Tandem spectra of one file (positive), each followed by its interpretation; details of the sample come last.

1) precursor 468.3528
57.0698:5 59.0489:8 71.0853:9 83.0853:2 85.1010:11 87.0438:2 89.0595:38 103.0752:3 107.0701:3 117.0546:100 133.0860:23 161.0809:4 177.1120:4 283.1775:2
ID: [M+NH4]+ of C23H46O8; probably CCCCCCCCCCOCCOCCOCCOCCOCCOCC(=O)OC or a near isomer. Confidence 0.74. Eluted at 1176 s.
Annotated peaks: m/z 57.0698 C4H9+; m/z 59.0489 C3H7O+; m/z 71.0853 C5H11+; m/z 85.1010 C6H13+; m/z 89.0595 C4H9O2+; m/z 117.0546 C5H9O3+; m/z 133.0860 C6H13O3+; m/z 161.0809 C7H13O4+
Ranked candidates for C23H46O8 [M+NH4]+: CCCCCCCCCCOCCOCCOCCOCCOCCOCC(=O)OC (0.74); other (0.26)

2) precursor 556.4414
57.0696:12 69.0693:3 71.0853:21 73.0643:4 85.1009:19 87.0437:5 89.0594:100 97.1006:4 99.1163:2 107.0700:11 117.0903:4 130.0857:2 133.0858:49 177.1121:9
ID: [M+NH4]+ of C28H58O9; a weak lead is Octaethylene glycol monododecyl ether, CCCCCCCCCCCCOCCOCCOCCOCCOCCOCCOCCOCCO or something close to it. Class: Organooxygen compounds. Confidence 0.54. Eluted at 1186 s.
Annotated peaks: m/z 57.0696 C4H9+; m/z 71.0853 C5H11+; m/z 85.1009 C6H13+; m/z 87.0437 C4H7O2+; m/z 89.0594 C4H9O2+; m/z 107.0700 C4H11O3+; m/z 117.0903 C6H13O2+; m/z 133.0858 C6H13O3+; m/z 177.1121 C8H17O4+
Ranked candidates for C28H58O9 [M+NH4]+: Octaethylene glycol monododecyl ether, CCCCCCCCCCCCOCCOCCOCCOCCOCCOCCOCCOCCO (0.54); other (0.46)

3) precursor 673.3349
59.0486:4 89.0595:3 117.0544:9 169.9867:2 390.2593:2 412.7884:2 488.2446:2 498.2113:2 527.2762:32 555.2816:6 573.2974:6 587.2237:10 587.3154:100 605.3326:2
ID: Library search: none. No confident formula. Neutral losses: C6H10O4 to 527.2762. Low-mass fragments fit 117.0544 C5H9O3+. Eluted at 1225 s.

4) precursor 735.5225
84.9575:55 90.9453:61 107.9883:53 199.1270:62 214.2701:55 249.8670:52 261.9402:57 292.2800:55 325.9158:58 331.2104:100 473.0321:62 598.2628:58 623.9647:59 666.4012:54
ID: Ion formula probably C37H76NaO12+. This ion alone may not settle the call. Eluted at 1231 s.

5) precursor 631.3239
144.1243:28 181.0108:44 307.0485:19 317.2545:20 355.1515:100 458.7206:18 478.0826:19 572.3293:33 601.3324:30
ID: Ion formula probably C36H48NaO8+. A better scan would help confirm this. Eluted at 1233 s.

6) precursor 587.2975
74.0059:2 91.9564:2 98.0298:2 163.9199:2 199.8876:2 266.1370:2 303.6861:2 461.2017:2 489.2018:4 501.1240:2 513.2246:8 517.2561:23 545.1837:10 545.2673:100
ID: Ion formula probably C34H44NaO7+. A better scan would help confirm this. Much of the strong signal is not assigned to this ion. Eluted at 1235 s.

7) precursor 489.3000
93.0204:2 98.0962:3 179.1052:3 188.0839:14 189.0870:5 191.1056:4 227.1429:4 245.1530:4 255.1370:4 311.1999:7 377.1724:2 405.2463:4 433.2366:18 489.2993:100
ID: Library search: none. No confident formula. Neutral losses: C4H8 to 433.2366. Low-mass fragments fit 98.0962 C6H12N+. Eluted at 1237 s.

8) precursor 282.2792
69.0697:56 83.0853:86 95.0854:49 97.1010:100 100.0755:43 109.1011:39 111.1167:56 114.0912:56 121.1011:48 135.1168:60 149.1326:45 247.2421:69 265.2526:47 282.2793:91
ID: Tentatively the lipid FA 18:1 amide (C18H35NO, [M+H]+). Confidence 0.52. Eluted at 1237 s.
Annotated peaks: m/z 69.0697 C5H9+; m/z 83.0853 C6H11+; m/z 95.0854 C7H11+; m/z 97.1010 C7H13+; m/z 100.0755 C5H10NO+; m/z 109.1011 C8H13+; m/z 111.1167 C8H15+; m/z 114.0912 C6H12NO+; m/z 121.1011 C9H13+; m/z 135.1168 C10H15+; m/z 149.1326 C11H17+; m/z 247.2421 C18H31+ loss of H2O + NH3; m/z 265.2526 C18H33O+ loss of NH3; m/z 282.2793 precursor

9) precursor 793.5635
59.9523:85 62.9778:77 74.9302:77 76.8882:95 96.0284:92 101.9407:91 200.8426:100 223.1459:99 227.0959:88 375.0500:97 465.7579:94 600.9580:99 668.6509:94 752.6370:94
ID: Ion formula probably C40H82NaO13+. This ion alone may not settle the call. Eluted at 1252 s.

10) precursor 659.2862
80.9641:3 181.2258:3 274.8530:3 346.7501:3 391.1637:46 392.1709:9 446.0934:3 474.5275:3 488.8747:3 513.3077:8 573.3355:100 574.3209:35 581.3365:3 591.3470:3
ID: Ion formula probably C33H50NaO8P2+. This ion alone may not settle the call. Eluted at 1254 s.

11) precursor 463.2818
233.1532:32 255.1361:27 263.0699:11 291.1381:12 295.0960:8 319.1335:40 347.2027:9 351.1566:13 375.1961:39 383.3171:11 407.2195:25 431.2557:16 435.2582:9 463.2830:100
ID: Composition C28H40NaO4+; not identified further. A better scan would help confirm this. Eluted at 1296 s.

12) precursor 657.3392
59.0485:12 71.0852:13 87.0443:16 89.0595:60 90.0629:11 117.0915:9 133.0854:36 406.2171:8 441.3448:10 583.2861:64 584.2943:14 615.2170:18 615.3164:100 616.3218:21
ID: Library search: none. No confident formula. Low-mass fragments fit 133.0854 C6H13O3+, 117.0915 C6H13O2+, 89.0595 C4H9O2+, 87.0443 C4H7O2+, 71.0852 C5H11+. Often a marker: 133.0854 (polyethylene glycol unit), 89.0595 (polyethylene glycol unit); isomers are possible. Eluted at 1297 s.

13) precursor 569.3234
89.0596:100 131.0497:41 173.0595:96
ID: Ion formula probably C35H46NaO5+. This ion alone may not settle the call. Confidence 0.76. Eluted at 1301 s.
Annotated peaks: m/z 131.0497 C9H7O+; m/z 173.0595 C11H9O2+

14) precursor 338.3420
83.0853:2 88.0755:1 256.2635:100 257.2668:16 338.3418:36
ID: [M+H]+ of C22H43NO; probably N-cyclohexylhexadecanamide, CCCCCCCCCCCCCCCC(=O)NC1CCCCC1 or a near isomer. Confidence 0.75. Eluted at 1325 s.
Annotated peaks: m/z 256.2635 C16H34NO+ loss of C6H10; m/z 338.3418 precursor
Ranked candidates for C22H43NO [M+H]+: N-cyclohexylhexadecanamide, CCCCCCCCCCCCCCCC(=O)NC1CCCCC1 (0.75); other (0.25)

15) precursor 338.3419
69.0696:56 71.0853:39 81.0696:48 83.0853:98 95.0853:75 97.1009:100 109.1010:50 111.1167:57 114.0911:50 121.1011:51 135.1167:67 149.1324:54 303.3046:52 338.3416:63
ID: Likely formula C22H43NO ([M+H]+, ion C22H44NO+). Confidence 0.97. Eluted at 1334 s.
Annotated peaks: m/z 69.0696 C5H9+; m/z 71.0853 C5H11+; m/z 81.0696 C6H9+; m/z 83.0853 C6H11+; m/z 95.0853 C7H11+; m/z 97.1009 C7H13+; m/z 109.1010 C8H13+; m/z 111.1167 C8H15+; m/z 114.0911 C6H12NO+; m/z 121.1011 C9H13+; m/z 135.1167 C10H15+; m/z 149.1324 C11H17+; m/z 303.3046 C22H39+ loss of H2O + NH3; m/z 338.3416 precursor

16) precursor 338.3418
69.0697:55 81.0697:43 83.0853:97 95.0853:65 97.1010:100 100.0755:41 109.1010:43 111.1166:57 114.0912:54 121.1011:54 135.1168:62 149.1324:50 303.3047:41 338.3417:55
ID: Likely formula C22H43NO ([M+H]+, ion C22H44NO+). Class: Fatty Acyls. Confidence 0.97. Eluted at 1336 s.
Annotated peaks: m/z 69.0697 C5H9+; m/z 81.0697 C6H9+; m/z 83.0853 C6H11+; m/z 95.0853 C7H11+; m/z 97.1010 C7H13+; m/z 100.0755 C5H10NO+; m/z 109.1010 C8H13+; m/z 111.1166 C8H15+; m/z 114.0912 C6H12NO+; m/z 121.1011 C9H13+; m/z 135.1168 C10H15+; m/z 149.1324 C11H17+; m/z 303.3047 C22H39+ loss of H2O + NH3; m/z 338.3417 precursor

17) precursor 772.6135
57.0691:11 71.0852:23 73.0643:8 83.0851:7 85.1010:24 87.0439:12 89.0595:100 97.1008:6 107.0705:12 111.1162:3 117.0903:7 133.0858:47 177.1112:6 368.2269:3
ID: [M+NH4]+ of C40H82O12; a weak lead is CCCCCCCCCCCCCCCCCCOCCOCCOCCOCCOCCOCCOCCOCCOCCOCCOCCO or something close to it. Class: Organooxygen compounds. Confidence 0.58. Eluted at 1339 s.
Annotated peaks: m/z 57.0691 C4H9+; m/z 71.0852 C5H11+; m/z 73.0643 C4H9O+; m/z 83.0851 C6H11+; m/z 85.1010 C6H13+; m/z 87.0439 C4H7O2+; m/z 89.0595 C4H9O2+; m/z 97.1008 C7H13+; m/z 107.0705 C4H11O3+; m/z 117.0903 C6H13O2+; m/z 133.0858 C6H13O3+; m/z 177.1112 C8H17O4+
Ranked candidates for C40H82O12 [M+NH4]+: CCCCCCCCCCCCCCCCCCOCCOCCOCCOCCOCCOCCOCCOCCOCCOCCOCCO (0.58); other (0.42)

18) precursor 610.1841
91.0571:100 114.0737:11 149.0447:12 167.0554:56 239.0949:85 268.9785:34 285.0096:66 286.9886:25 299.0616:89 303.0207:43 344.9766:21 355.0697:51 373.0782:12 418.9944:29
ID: Reads as siloxane background ion. Confidence 0.95. Eluted at 1355 s.

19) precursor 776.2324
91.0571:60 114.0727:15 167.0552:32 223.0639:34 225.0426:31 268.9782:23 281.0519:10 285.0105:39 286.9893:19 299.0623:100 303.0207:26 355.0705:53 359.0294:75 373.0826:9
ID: Reads as siloxane background ion. Confidence 0.95. Eluted at 1370 s.

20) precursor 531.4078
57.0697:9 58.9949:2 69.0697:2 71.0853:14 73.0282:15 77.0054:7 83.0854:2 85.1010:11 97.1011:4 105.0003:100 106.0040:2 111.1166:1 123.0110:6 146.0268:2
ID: [M+H]+ of C30H58O5S; probably CCCCCCCCCCCCOC(=O)CCSCCC(=O)OCCCCCCC(O)CCCCC or a near isomer. Class: Carboxylic acids and derivatives. Confidence 0.87. Eluted at 1393 s.
Annotated peaks: m/z 57.0697 C4H9+; m/z 71.0853 C5H11+; m/z 73.0282 C3H5O2+; m/z 77.0054 C2H5OS+; m/z 85.1010 C6H13+; m/z 105.0003 C3H5O2S+; m/z 123.0110 C3H7O3S+
Ranked candidates for C30H58O5S [M+H]+: Didodecyl 3,3'-sulphinylbispropionate, CCCCCCCCCCCCOC(=O)CC[S+]([O-])CCC(=O)OCCCCCCCCCCCC (0.30); CCCCCCCCCCCCOC(=O)CCSCCC(=O)OCCCCCCC(O)CCCCC (0.05); CCCCCCCCCCCCOC(=O)CCSCC(O)C(=O)OCCCCCCCCCCCC (0.04); CC(C)CCCCCCCCCOC(=O)CC[S+]([O-])CCC(=O)OCCCCCCCCCC(C)C (in silico) (0.03); CCCCCCCCCCCCOC(=O)CCSCCC(=O)OCCCCCCCCCCCCO (in silico) (0.03); other (0.55)

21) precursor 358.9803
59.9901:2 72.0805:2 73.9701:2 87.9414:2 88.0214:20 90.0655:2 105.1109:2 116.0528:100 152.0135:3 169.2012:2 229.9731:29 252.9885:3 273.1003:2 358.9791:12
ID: Probably not a sample metabolite as such: aluminium adduct ion, AlC15H8O7S+. Confidence 0.62. Eluted at 1398 s.

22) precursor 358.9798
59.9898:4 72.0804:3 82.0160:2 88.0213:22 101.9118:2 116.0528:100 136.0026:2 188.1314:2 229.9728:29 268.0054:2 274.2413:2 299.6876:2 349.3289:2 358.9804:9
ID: Probably not a sample metabolite as such: aluminium adduct ion, AlC15H8O7S+. Confidence 0.62. Eluted at 1409 s.

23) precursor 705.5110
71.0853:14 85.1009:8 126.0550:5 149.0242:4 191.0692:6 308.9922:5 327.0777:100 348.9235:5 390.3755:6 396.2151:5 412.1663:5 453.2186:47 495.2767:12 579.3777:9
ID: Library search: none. No confident formula. Low-mass fragments fit 85.1009 C6H13+, 71.0853 C5H11+. Eluted at 1414 s.

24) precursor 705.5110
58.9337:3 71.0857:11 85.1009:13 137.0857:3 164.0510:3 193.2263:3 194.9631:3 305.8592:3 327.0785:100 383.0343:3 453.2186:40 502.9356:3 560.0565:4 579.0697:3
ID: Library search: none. No confident formula. Low-mass fragments fit 85.1009 C6H13+, 71.0857 C5H11+. Eluted at 1425 s.

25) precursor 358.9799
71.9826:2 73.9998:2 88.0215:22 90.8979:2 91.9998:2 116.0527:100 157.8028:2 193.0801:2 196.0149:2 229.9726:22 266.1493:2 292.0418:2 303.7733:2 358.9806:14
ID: Probably not a sample metabolite as such: aluminium adduct ion, AlC15H8O7S+. Confidence 0.62. Eluted at 1433 s.

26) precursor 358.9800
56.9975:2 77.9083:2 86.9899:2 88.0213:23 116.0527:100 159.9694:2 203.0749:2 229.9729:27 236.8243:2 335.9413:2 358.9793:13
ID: Probably not a sample metabolite as such: aluminium adduct ion, AlC15H8O7S+. Confidence 0.62. Eluted at 1434 s.

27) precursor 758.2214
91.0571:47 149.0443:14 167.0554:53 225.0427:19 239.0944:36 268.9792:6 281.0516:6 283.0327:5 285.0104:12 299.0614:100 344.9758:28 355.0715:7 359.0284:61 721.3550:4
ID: Reads as siloxane background ion. Confidence 0.95. Eluted at 1435 s.

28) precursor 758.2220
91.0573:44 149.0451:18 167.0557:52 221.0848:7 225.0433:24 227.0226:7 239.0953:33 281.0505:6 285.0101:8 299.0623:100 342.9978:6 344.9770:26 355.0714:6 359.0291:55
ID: Reads as siloxane background ion. Confidence 0.95. Eluted at 1444 s.

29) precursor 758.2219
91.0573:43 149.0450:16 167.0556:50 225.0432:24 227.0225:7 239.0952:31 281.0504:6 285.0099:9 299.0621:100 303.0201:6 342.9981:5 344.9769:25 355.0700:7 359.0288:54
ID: Reads as siloxane background ion. Confidence 0.95. Eluted at 1446 s.

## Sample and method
MS platform: Q Exactive
Study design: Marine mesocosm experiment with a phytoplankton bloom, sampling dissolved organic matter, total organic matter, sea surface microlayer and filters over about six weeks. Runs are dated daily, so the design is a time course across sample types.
Sample metadata: run type: blank
Data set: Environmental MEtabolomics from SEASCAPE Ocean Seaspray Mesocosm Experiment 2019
